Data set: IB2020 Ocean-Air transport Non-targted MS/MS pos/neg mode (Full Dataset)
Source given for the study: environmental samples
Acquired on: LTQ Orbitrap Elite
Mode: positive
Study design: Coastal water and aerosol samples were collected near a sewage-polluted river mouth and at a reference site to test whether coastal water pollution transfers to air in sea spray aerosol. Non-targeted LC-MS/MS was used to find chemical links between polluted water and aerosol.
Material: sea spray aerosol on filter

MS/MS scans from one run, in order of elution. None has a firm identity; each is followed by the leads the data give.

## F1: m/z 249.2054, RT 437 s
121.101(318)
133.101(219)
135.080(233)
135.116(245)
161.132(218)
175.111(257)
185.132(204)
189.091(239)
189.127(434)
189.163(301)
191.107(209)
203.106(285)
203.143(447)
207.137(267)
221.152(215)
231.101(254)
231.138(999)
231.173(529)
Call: Ion formula probably C13H29O4+. The call may need more than this one scan.

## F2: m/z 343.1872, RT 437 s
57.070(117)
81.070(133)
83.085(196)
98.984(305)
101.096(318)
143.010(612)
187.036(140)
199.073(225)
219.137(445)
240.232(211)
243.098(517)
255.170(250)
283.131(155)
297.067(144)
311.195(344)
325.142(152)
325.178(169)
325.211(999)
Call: Likely formula C14H31O7P ([M+H]+, ion C14H32O7P+).

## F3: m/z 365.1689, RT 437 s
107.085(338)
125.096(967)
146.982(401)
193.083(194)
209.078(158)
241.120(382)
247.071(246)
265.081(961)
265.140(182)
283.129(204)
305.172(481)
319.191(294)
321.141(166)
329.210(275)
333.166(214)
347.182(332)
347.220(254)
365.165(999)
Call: Likely formula C14H31O7P ([M+Na]+, ion C14H31NaO7P+). Confidence 0.75.
Chance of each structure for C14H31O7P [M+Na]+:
  bis(2-butoxyethyl) 2-hydroxyethyl phosphate, CCCCOCCOP(=O)(OCCO)OCCOCCCC: 35%
  something else: 65%
Assigned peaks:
  107.085 C8H11+
  125.096 C8H13O+
  146.982 C2H5NaO4P+
  265.081 C8H19NaO6P+
  283.129 C11H24O6P+
  365.165 C14H31NaO7P+ precursor

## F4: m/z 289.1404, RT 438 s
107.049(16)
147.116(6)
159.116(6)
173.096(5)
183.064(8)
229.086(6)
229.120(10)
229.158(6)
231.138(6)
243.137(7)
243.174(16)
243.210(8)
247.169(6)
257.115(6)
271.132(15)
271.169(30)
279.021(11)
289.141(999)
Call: Ion formula probably C15H22NaO4+. This scan alone may not settle the call.

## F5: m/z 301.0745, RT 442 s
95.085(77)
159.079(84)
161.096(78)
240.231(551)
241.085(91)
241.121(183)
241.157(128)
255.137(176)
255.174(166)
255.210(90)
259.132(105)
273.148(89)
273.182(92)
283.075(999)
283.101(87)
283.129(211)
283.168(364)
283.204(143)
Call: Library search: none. No confident formula. Fragments with one fitting formula: 95.085 C7H11+.

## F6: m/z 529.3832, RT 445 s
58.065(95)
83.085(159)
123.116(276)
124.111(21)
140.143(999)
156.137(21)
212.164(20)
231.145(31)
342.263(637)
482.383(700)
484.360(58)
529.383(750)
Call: Ion formula probably C28H53N2O7+. Confidence 0.58.
Assigned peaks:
  58.065 C3H8N+
  83.085 C6H11+
  123.116 C9H15+
  140.143 C9H18N+
  342.263 C19H36NO4+
  529.383 C28H53N2O7+ precursor

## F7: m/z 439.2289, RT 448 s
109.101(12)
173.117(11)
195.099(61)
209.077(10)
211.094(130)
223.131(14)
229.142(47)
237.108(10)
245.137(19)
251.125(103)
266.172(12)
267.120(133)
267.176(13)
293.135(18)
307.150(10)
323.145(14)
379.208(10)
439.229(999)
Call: Ion formula probably C21H36NaO8+.
Assigned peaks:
  109.101 C8H13+
  173.117 C9H17O3+
  195.099 C9H16NaO3+
  209.077 C9H14NaO4+
  211.094 C9H16NaO4+
  223.131 C11H20NaO3+
  229.142 C12H21O4+
  237.108 C11H18NaO4+
  245.137 C12H21O5+
  251.125 C12H20NaO4+
  267.120 C12H20NaO5+
  293.135 C14H22NaO5+
  307.150 C15H24NaO5+
  323.145 C15H24NaO6+
  379.208 C19H32NaO6+
  439.229 C21H36NaO8+ precursor

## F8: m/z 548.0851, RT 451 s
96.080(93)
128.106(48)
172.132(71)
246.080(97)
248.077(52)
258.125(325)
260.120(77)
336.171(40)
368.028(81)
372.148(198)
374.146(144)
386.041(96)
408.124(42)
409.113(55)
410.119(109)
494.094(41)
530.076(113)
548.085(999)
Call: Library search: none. No confident formula. Fragments with one fitting formula: 172.132 C9H18NO2+, 96.080 C6H10N+.
